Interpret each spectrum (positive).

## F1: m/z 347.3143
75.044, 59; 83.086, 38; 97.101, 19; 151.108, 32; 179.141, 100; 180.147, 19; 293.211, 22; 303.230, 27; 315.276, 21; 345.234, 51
Fragments with one fitting formula: 97.101 C7H13+, 83.086 C6H11+, 75.044 C3H7O2+. tR 574 s.

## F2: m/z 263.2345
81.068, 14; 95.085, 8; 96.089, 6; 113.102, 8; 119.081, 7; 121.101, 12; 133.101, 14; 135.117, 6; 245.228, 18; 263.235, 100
Composition C18H31O+; not identified further. tR 579 s.

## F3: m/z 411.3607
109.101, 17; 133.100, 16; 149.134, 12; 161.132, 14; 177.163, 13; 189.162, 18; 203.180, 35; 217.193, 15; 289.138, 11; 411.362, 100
Ion formula probably C29H47O+. Estimated probability 0.89. tR 588 s.
Assigned peaks: 411.362 C29H47O+ precursor; 217.193 C16H25+; 203.180 C15H23+; 189.162 C14H21+; 177.163 C13H21+; 161.132 C12H17+; 133.100 C10H13+; 109.101 C8H13+

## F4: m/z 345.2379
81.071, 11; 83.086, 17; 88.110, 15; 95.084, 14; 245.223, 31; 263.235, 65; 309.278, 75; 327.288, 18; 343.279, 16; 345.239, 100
Composition C20H34NaO3+; not identified further. This ion alone may not settle the call. Estimated probability 0.96. tR 588 s.
Assigned peaks: 345.239 C20H34NaO3+ precursor; 83.086 C6H11+; 81.071 C6H9+

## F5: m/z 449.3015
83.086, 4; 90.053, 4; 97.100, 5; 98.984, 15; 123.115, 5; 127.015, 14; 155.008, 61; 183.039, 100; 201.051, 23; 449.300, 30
Ion formula probably C23H46O6P+. Estimated probability 0.58. tR 592 s.
Assigned peaks: 449.300 C23H46O6P+ precursor; 183.039 C5H12O5P+; 155.008 C3H8O5P+; 127.015 C2H8O4P+; 123.115 C9H15+; 98.984 H4O4P+; 97.100 C7H13+; 83.086 C6H11+
Chance of each structure for C23H45O6P [M+H]+: CCCCCC=CCC=CCCCCCCCCOCC(O)COP(=O)(O)OCC (in silico): 0.10; CCCCCCCCC=CCCCCCCCC1OCC(COP(=O)(OC)OC)O1: 0.05; none of these: 0.85

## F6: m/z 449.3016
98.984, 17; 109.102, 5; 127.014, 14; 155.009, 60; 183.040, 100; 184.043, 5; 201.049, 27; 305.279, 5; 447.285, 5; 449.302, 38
Ion formula probably C23H46O6P+. Estimated probability 0.58. tR 593 s.
Assigned peaks: 449.302 C23H46O6P+ precursor; 305.279 C21H37O+; 201.049 C5H14O6P+; 183.040 C5H12O5P+; 155.009 C3H8O5P+; 127.014 C2H8O4P+; 109.102 C8H13+; 98.984 H4O4P+
Chance of each structure for C23H45O6P [M+H]+: CCCCCC=CCC=CCCCCCCCCOCC(O)COP(=O)(O)OCC (in silico): 0.10; CCCCCCCCC=CCCCCCCCC1OCC(COP(=O)(OC)OC)O1: 0.05; none of these: 0.85

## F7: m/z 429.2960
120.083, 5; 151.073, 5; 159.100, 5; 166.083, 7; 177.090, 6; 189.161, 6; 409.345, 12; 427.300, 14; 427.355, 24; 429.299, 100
No confident match or formula. tR 595 s.

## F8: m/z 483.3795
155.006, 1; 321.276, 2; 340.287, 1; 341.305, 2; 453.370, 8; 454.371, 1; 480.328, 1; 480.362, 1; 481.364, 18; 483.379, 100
Ion formula probably C30H52NaO3+. This scan alone may not settle the call. tR 595 s.

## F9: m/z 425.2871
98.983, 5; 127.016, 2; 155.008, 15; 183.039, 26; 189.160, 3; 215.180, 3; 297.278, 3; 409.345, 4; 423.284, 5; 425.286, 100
Unknown. tR 595 s.

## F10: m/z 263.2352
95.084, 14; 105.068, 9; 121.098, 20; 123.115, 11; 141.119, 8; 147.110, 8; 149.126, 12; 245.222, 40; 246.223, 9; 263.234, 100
Composition C18H31O+; not identified further. tR 596 s.

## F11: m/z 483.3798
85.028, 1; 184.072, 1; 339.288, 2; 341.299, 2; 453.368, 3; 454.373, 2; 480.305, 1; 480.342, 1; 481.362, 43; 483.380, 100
Ion formula probably C30H52NaO3+. This scan alone may not settle the call. tR 597 s.

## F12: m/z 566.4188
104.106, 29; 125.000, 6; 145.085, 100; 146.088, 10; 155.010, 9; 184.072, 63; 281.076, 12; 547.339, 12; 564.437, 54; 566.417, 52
Probably PE O-24:0, C29H60NO7P, as [M+H]+. Estimated probability 0.76. tR 597 s.
Assigned peaks: 566.417 C29H61NO7P+ precursor; 184.072 C5H15NO4P+; 155.010 C3H8O5P+; 145.085 C7H13O3+; 125.000 C2H6O4P+; 104.106 C5H14NO+

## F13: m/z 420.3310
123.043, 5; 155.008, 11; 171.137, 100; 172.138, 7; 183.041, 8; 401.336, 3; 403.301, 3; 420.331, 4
[M+NH4]+ of C22H42O6, probably Triethylene glycol bis(2-ethylhexanoate), CCCCC(CC)C(=O)OCCOCCOCCOC(=O)C(CC)CCCC. Estimated probability 0.75. tR 598 s.
Assigned peaks: 420.331 C22H46NO6+ precursor; 171.137 C10H19O2+; 123.043 C7H7O2+
Chance of each structure for C22H42O6 [M+NH4]+: Triethylene glycol bis(2-ethylhexanoate), CCCCC(CC)C(=O)OCCOCCOCCOC(=O)C(CC)CCCC: 0.75; none of these: 0.25

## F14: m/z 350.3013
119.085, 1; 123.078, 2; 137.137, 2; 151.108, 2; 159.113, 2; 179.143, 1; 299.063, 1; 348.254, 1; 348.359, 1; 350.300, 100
Ion formula probably C20H41NNaO2+. This ion alone may not settle the call. tR 599 s.

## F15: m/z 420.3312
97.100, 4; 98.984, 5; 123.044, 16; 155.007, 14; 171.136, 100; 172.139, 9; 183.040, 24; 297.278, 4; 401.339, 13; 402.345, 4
Ion formula probably C22H46NO6+. This scan alone may not settle the call. Estimated probability 0.80. tR 599 s.
Assigned peaks: 297.278 C19H37O2+; 171.136 C10H19O2+; 123.044 C7H7O2+

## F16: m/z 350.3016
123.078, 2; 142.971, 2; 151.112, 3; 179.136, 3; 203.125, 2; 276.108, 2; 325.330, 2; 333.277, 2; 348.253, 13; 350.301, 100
Composition C20H41NNaO2+; not identified further. This ion alone may not settle the call. tR 601 s.

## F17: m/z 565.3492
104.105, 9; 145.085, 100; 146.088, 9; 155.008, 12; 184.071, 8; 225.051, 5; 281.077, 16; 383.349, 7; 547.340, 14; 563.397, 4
Ion C28H54O9P+, likely [M+H]+ of C28H53O9P; structure open. Likely class: Glycerophospholipids. Estimated probability 0.94. tR 601 s.
Assigned peaks: 547.340 C28H52O8P+ loss of H2O; 383.349 C24H47O3+; 155.008 C3H8O5P+; 145.085 C7H13O3+

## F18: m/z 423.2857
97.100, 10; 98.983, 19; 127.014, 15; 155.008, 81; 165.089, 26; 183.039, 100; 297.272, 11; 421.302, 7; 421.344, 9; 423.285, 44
Ion formula probably C21H44O6P+. This scan alone may not settle the call. Estimated probability 0.77. tR 602 s.
Assigned peaks: 423.285 C21H44O6P+ precursor; 183.039 C5H12O5P+; 165.089 C10H13O2+; 155.008 C3H8O5P+; 127.014 C2H8O4P+; 98.983 H4O4P+; 97.100 C7H13+

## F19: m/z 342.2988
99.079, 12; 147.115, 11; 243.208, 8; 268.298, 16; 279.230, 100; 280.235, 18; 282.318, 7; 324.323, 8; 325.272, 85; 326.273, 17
Tentatively the lipid FA 18:2;O ethyl ester (C20H36O3, [M+NH4]+). Estimated probability 0.58. tR 605 s.
Assigned peaks: 325.272 C20H37O3+ loss of NH3; 279.230 C18H31O2+ loss of C2H9NO; 268.298 C18H38N+ loss of C2H2O3; 243.208 C18H27+ loss of C2H13NO3; 147.115 C11H15+; 99.079 C6H11O+

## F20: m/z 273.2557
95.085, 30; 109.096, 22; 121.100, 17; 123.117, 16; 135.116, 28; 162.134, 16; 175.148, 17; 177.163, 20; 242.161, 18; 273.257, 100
Composition C20H33+; not identified further. tR 606 s.

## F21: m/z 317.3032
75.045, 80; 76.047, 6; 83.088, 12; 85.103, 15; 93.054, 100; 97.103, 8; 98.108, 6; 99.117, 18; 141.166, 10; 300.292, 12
Ion C19H41O3+, likely [M+H]+ of C19H40O3; structure open. This scan alone may not settle the call. Estimated probability 0.80. tR 611 s.
Assigned peaks: 99.117 C7H15+; 93.054 C3H9O3+; 75.045 C3H7O2+

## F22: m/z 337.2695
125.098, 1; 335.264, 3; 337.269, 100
Ion formula probably C19H38NaO3+. This ion alone may not settle the call. tR 613 s.

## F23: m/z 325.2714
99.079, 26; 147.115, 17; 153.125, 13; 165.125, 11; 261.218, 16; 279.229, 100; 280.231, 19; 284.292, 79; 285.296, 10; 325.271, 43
Tentatively the lipid FA 20:2;O (C20H36O3, [M+H]+). Estimated probability 0.57. tR 614 s.
Assigned peaks: 325.271 C20H37O3+ precursor; 279.229 C18H31O2+ loss of C2H6O; 261.218 C18H29O+ loss of C2H8O2; 165.125 C11H17O+; 153.125 C10H17O+; 147.115 C11H15+; 99.079 C6H11O+

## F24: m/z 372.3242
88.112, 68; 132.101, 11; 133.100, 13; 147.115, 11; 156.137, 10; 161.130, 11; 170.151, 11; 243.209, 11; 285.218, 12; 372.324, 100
[M+H]+ of C25H41NO; probably amylamine-C20:5, CCC=CCC=CCC=CCC=CCC=CCCCC(=O)NCCCCC or a near isomer. This scan alone may not settle the call. Estimated probability 0.70. tR 615 s.
Assigned peaks: 372.324 C25H42NO+ precursor; 285.218 C20H29O+ loss of C5H13N; 243.209 C18H27+; 170.151 C10H20NO+; 161.130 C12H17+; 156.137 C9H18NO+; 147.115 C11H15+; 133.100 C10H13+; 88.112 C5H14N+
Chance of each structure for C25H41NO [M+H]+: amylamine-C20:5, CCC=CCC=CCC=CCC=CCC=CCCCC(=O)NCCCCC: 0.35; none of these: 0.65

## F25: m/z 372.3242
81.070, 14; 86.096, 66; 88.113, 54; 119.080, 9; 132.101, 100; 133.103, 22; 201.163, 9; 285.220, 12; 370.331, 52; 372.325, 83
Composition C25H42NO+; not identified further. This scan alone may not settle the call. tR 616 s.

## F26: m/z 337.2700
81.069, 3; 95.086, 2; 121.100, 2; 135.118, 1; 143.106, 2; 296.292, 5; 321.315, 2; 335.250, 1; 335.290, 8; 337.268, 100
Ion formula probably C19H38NaO3+. This ion alone may not settle the call. tR 617 s.

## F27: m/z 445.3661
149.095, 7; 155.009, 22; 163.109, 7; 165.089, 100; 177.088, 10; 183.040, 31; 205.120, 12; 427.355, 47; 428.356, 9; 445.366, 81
Ion C29H49O3+, likely [M+H]+ of C29H48O3; structure open. Likely class: Prenol lipids. Estimated probability 0.78. tR 618 s.
Assigned peaks: 445.366 C29H49O3+ precursor; 427.355 C29H47O2+ loss of H2O; 205.120 C13H17O2+; 177.088 C11H13O2+; 165.089 C10H13O2+; 163.109 C11H15O+; 149.095 C10H13O+

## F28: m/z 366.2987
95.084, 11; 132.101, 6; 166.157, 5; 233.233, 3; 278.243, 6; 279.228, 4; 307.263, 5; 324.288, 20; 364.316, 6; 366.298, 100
Ion formula probably C22H40NO3+. Estimated probability 0.62. tR 618 s.
Assigned peaks: 366.298 C22H40NO3+ precursor; 324.288 C20H38NO2+ loss of C2H2O; 307.263 C20H35O2+ loss of C2H5NO; 279.228 C18H31O2+ loss of C4H9NO; 278.243 C18H32NO+ loss of C4H8O2; 166.157 C11H20N+; 132.101 C6H14NO2+; 95.084 C7H11+

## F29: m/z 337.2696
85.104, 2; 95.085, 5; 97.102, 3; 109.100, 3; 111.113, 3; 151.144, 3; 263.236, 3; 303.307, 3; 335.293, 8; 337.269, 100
Fragments with one fitting formula: 95.085 C7H11+. tR 619 s.

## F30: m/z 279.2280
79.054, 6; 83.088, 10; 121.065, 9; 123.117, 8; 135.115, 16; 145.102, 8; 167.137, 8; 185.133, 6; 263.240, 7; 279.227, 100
Composition C18H31O2+; not identified further. This scan alone may not settle the call. tR 619 s.

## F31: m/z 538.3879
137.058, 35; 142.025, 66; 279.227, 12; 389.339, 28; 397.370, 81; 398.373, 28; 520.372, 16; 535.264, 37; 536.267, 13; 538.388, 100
Composition C27H57NO7P+; not identified further. Likely class: Glycerophospholipids. Estimated probability 1.00. tR 620 s.
Assigned peaks: 538.388 C27H57NO7P+ precursor; 520.372 C27H55NO6P+ loss of H2O; 389.339 C26H45O2+; 279.227 C18H31O2+; 142.025 C2H9NO4P+; 137.058 C8H9O2+

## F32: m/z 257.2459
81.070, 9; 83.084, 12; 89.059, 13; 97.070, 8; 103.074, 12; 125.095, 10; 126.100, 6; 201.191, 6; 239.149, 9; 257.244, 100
Composition C16H33O2+; not identified further. tR 621 s.

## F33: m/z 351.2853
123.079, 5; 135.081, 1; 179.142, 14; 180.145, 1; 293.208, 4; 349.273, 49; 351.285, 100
Ion formula probably C20H40NaO3+. This ion alone may not settle the call. tR 622 s.

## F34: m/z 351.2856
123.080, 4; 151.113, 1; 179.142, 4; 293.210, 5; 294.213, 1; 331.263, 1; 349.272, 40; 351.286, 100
Composition C20H40NaO3+; not identified further. This ion alone may not settle the call. tR 623 s.

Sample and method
Sample origin: Mus musculus
MS platform: maXis
Preparation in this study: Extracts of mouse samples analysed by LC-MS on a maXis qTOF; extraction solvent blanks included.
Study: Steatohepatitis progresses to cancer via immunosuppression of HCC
